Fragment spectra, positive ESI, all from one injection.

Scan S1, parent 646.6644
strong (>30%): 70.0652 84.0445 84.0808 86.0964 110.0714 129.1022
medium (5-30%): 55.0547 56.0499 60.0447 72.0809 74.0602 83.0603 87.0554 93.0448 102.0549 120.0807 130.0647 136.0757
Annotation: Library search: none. No confident formula. By mass alone: 136.0757 C8H10NO+, 130.0647 C9H8N+, 129.1022 C6H13N2O+, 120.0807 C8H10N+, 110.0714 C5H8N3+, 102.0549 C4H8NO2+, 93.0448 C5H5N2+, 87.0554 C3H7N2O+, 86.0964 C5H12N+, 84.0808 C5H10N+, 84.0445 C4H6NO+, 83.0603 C4H7N2+, 74.0602 C3H8NO+, 72.0809 C4H10N+, 70.0652 C4H8N+, 60.0447 C2H6NO+, 56.0499 C3H6N+, 55.0547 C4H7+. Possible markers: 136.0757 (tyrosine immonium), 120.0807 (phenylalanine immonium), 110.0714 (histidine immonium). Observed at 6.1 min.

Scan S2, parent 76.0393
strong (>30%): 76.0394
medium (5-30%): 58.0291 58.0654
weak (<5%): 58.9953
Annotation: C2H6NO2+; most likely C2H5NO2 as [M+H]+. No structure assigned. Likely class: Carboxylic acids and derivatives. Observed at 6.2 min.
Annotated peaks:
76.0394: precursor
58.0291: C2H4NO+ (loss of H2O)
Chance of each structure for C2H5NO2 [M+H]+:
Glycine, NCC(=O)O 39%
2-hydroxyacetamide, NC(=O)CO 3%
not listed 58%

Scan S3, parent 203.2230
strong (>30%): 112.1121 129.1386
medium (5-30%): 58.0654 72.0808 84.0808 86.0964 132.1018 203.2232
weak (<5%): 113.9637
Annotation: Ion formula C10H27N4+; adduct and structure open. Likely class: Organonitrogen compounds. Observed at 6.1 min.
Annotated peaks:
203.2232: precursor
129.1386: C7H17N2+ (loss of C3H10N2)
86.0964: C5H12N+
84.0808: C5H10N+
72.0808: C4H10N+
58.0654: C3H8N+

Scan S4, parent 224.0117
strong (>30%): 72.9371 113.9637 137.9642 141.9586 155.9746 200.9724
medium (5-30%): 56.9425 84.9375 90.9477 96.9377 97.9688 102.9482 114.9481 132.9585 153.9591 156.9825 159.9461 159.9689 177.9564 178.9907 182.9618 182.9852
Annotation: Reads as inorganic or metal-containing ion. Observed at 6.2 min.

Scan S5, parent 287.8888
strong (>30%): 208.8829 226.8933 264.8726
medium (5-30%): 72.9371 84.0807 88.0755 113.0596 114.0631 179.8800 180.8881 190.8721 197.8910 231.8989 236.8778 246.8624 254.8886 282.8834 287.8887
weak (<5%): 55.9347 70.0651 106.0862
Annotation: Reads as inorganic or metal-containing ion. Observed at 6.2 min.

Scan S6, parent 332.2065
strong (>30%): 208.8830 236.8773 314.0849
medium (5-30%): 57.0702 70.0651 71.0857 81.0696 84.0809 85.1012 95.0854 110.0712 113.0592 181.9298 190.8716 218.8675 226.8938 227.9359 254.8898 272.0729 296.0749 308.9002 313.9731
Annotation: Tentative composition C16H30NO6+. This spectrum alone may not be enough to confirm it. Some main peaks are unassigned, so the spectrum may be mixed. Observed at 6.2 min.

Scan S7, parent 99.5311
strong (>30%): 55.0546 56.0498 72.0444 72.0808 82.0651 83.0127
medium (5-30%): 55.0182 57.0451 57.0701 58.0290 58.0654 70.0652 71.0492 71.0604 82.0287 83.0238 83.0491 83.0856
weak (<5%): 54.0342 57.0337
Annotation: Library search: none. No confident formula. Observed at 6.2 min.

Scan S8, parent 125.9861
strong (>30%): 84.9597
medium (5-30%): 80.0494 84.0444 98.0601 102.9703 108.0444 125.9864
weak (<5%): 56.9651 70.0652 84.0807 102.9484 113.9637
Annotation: Likely calcium adduct ion: CaC3H4NO2+. Observed at 6.2 min.

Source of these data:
Sample origin: Mus musculus
Mass spectrometer: Q Exactive
Preparation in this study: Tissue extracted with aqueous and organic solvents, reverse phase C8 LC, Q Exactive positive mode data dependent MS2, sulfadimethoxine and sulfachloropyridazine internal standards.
Time: 89 days post infection
Distance from anus: 35 cm
Setting: jejunum
Method: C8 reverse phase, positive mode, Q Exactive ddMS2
Material: small intestine tissue
Treatment: Trypanosoma cruzi infection
Health: Chagas disease
Project: Mice GIMap Small-Intestine Positive
Repository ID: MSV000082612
